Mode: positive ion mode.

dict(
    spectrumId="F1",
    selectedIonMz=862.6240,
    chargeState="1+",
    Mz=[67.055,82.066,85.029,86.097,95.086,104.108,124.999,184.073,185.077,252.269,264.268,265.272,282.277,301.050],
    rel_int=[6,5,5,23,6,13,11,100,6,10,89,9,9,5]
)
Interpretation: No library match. No confident formula. Low-mass fragments fit 104.108 C5H14NO+, 95.086 C7H11+, 86.097 C5H12N+, 85.029 C4H5O2+, 67.055 C5H7+.

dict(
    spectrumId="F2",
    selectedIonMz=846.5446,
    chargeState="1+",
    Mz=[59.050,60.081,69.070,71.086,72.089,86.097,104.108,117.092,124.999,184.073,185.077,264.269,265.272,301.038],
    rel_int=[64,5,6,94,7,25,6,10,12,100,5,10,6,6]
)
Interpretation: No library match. No confident formula. Low-mass fragments fit 117.092 C6H13O2+, 104.108 C5H14NO+, 86.097 C5H12N+, 71.086 C5H11+, 69.070 C5H9+, 60.081 C3H10N+, 59.050 C3H7O+.

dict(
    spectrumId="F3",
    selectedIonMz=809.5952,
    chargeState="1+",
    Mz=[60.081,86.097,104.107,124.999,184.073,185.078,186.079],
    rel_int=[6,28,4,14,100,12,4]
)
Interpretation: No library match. No confident formula. Low-mass fragments fit 86.097 C5H12N+, 60.081 C3H10N+.

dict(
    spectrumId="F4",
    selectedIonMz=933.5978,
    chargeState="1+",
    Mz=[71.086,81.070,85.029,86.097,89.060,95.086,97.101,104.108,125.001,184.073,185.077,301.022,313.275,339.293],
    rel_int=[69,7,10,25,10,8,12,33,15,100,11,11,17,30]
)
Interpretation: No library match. No confident formula. Low-mass fragments fit 104.108 C5H14NO+, 97.101 C7H13+, 95.086 C7H11+, 89.060 C4H9O2+, 86.097 C5H12N+, 85.029 C4H5O2+, 81.070 C6H9+, 71.086 C5H11+. Possible markers: 104.108 (choline).

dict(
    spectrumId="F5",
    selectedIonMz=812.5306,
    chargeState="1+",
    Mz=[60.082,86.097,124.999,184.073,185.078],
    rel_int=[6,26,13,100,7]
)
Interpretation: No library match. No confident formula. Low-mass fragments fit 86.097 C5H12N+, 60.082 C3H10N+.

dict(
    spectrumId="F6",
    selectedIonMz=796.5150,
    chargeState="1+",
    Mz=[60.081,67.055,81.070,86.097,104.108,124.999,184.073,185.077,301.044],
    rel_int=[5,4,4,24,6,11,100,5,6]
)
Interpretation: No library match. No confident formula. Low-mass fragments fit 104.108 C5H14NO+, 86.097 C5H12N+.

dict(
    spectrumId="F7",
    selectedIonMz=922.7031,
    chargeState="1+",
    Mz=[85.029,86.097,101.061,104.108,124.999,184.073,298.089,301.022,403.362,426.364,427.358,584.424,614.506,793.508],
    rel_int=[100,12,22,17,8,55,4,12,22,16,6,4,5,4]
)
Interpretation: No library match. No confident formula. Low-mass fragments fit 104.108 C5H14NO+, 86.097 C5H12N+, 85.029 C4H5O2+. Possible markers: 104.108 (choline).

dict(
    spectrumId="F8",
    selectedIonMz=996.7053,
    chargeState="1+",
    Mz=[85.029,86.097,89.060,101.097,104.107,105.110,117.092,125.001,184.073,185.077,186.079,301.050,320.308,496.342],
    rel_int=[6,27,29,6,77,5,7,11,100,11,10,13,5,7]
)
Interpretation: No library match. No confident formula. Low-mass fragments fit 117.092 C6H13O2+, 104.107 C5H14NO+, 101.097 C6H13O+, 89.060 C4H9O2+, 86.097 C5H12N+, 85.029 C4H5O2+. Possible markers: 104.107 (choline), 89.060 (polyethylene glycol unit).

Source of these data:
Organism listed for the study: Rattus norvegicus
Instrument: Thermo Q Exactive HF-X Orbitrap
Method: positive ion mode, reversed phase HSS T3
Run details: material: Rat H9C2 cell line; chromatography: Reversed phase; ACQUITY UPLC HSS T3 (100 x 2.1mm,1.8um)
Study: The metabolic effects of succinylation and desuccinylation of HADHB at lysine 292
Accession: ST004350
